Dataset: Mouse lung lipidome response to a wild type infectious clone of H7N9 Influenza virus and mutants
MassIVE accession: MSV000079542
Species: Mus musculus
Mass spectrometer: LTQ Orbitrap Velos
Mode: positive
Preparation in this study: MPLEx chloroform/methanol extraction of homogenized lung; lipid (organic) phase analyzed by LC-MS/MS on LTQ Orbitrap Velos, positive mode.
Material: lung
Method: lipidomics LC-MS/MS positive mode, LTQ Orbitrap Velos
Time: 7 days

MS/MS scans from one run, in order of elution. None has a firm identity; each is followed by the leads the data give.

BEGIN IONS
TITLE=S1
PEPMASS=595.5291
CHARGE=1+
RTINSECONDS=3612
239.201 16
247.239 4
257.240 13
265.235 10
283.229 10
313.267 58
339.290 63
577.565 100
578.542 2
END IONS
Ion formula probably C37H71O5+. Some main peaks are unassigned, so the spectrum may be mixed.

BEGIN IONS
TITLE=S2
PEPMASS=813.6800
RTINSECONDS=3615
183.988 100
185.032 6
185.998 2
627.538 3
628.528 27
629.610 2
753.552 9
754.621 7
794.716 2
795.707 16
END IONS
Ion formula probably C47H94N2O6P+. This ion alone may not settle the call.

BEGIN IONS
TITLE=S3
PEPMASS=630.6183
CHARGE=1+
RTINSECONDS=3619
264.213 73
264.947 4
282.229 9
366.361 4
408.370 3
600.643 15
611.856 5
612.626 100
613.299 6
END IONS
Ion formula C42H80NO2+; adduct and structure open. A better scan would help confirm this. Some main peaks are unassigned, so the spectrum may be mixed.

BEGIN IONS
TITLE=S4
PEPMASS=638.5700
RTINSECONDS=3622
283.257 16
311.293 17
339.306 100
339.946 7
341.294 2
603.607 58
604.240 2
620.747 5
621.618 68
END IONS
Ion formula probably C39H76NO5+. A better scan would help confirm this. Some main peaks are unassigned, so the spectrum may be mixed.

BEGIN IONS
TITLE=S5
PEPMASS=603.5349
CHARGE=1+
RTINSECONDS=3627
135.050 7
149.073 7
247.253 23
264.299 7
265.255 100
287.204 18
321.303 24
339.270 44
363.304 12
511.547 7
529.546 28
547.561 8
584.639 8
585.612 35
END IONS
Ion formula probably C39H71O4+.

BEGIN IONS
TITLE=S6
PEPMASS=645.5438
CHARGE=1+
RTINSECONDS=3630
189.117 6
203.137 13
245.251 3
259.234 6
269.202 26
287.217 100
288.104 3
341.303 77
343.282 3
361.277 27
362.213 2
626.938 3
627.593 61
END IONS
Ion formula probably C41H73O5+.

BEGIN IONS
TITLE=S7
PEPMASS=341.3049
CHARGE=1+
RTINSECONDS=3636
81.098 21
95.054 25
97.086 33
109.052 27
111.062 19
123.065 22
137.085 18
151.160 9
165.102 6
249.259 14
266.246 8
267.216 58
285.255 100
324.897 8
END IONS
Ion formula probably C21H41O3+. Some main peaks are unassigned, so the spectrum may be mixed.

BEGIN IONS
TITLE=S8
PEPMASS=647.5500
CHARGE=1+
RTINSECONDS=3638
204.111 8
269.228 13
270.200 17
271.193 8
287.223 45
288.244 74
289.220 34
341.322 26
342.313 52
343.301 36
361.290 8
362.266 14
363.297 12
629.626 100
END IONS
Ion formula probably C41H73O5+. The selected precursor is its M+2 isotope peak. Confidence 0.59.

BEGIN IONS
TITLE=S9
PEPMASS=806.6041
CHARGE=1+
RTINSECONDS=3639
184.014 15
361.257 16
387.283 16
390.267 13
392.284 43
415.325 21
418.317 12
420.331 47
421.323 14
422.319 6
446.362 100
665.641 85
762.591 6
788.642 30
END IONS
Ion formula probably C47H85NO7P+. Confidence 0.65.
Fragment ions: 415.325 C30H41N+•; 446.362 C28H48NO3+

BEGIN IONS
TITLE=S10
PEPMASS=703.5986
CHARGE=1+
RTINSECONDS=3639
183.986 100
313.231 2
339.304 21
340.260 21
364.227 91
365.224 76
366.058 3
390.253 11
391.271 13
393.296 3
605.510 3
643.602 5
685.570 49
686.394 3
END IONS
Ion formula probably C43H79N2O5+. This ion alone may not settle the call.

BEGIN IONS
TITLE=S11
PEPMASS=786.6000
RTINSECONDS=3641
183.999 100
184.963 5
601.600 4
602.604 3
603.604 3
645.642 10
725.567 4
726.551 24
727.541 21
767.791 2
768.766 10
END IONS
Ion formula probably C44H85NO8P+.

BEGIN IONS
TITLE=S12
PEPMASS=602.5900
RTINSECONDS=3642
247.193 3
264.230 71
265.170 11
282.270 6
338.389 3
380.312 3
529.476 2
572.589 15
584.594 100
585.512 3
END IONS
Ion formula C40H76NO2+; adduct and structure open. A better scan would help confirm this. Some main peaks are unassigned, so the spectrum may be mixed.

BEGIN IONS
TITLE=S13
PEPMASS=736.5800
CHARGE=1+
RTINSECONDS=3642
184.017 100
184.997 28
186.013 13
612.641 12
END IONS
Ion formula probably C40H83NO8P+. A better scan would help confirm this.

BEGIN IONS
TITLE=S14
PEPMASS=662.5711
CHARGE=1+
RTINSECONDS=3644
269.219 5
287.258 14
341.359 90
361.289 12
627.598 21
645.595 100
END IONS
Ion formula probably C41H76NO5+. A better scan would help confirm this. Some main peaks are unassigned, so the spectrum may be mixed.

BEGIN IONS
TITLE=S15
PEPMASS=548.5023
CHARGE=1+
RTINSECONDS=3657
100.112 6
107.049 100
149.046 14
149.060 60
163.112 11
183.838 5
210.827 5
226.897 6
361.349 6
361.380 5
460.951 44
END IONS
Tentatively Irganox 1076, CCCCCCCCCCCCCCCCCCOC(=O)CCc1cc(C(C)(C)C)c(O)c(C(C)(C)C)c1 or a related isomer (C35H62O3, [M+NH4]+). Class: Fatty Acyls. Confidence 0.67.
Fragment ions: 107.049 C7H7O+; 149.060 C9H9O2+; 163.112 C11H15O+
Structure candidates for C35H62O3 [M+NH4]+, most likely first: 67% Irganox 1076, CCCCCCCCCCCCCCCCCCOC(=O)CCc1cc(C(C)(C)C)c(O)c(C(C)(C)C)c1; 5% CCCCCCCCCCCC(CCCCCC)OC(=O)CCc1cc(C(C)(C)C)c(O)c(C(C)(C)C)c1; 28% something else
